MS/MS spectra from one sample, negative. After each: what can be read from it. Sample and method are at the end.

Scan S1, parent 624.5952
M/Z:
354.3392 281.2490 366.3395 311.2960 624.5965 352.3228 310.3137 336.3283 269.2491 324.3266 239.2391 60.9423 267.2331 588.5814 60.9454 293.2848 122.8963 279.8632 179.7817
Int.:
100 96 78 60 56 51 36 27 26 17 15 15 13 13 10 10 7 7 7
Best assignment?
Tentatively the lipid Cer 39:0;O3 (C39H79NO4, [M-H]-). Estimated probability 0.51. Observed at 12.0 min.
Peaks:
- m/z 239.2391 C16H31O-
- m/z 269.2491 C17H33O2-
- m/z 281.2490 C18H33O2-
- m/z 310.3137 C20H40NO-
- m/z 311.2960 C20H39O2-
- m/z 336.3283 C22H42NO-
- m/z 352.3228 C22H42NO2-
- m/z 354.3392 C22H44NO2-
- m/z 366.3395 C23H44NO2-
- m/z 624.5965 precursor

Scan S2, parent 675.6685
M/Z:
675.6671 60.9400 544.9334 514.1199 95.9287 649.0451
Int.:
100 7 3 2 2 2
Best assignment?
Reads as inorganic or metal-containing ion. Estimated probability 0.65. Observed at 12.2 min.

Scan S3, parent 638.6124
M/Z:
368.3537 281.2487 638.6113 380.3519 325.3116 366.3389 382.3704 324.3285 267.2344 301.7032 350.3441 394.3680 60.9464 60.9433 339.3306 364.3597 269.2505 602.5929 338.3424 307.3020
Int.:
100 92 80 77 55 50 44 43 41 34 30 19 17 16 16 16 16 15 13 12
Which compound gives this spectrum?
Ion formula C40H80NO4-; adduct and structure open. Observed at 12.3 min.

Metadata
Organism: Danio rerio
MS platform: Thermo Q Exactive HF-X Orbitrap
Study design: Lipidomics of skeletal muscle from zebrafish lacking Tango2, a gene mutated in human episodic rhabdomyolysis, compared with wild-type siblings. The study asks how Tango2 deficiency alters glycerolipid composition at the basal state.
Material: muscle
Time: 4 weeks
Genotype: wild type
Method: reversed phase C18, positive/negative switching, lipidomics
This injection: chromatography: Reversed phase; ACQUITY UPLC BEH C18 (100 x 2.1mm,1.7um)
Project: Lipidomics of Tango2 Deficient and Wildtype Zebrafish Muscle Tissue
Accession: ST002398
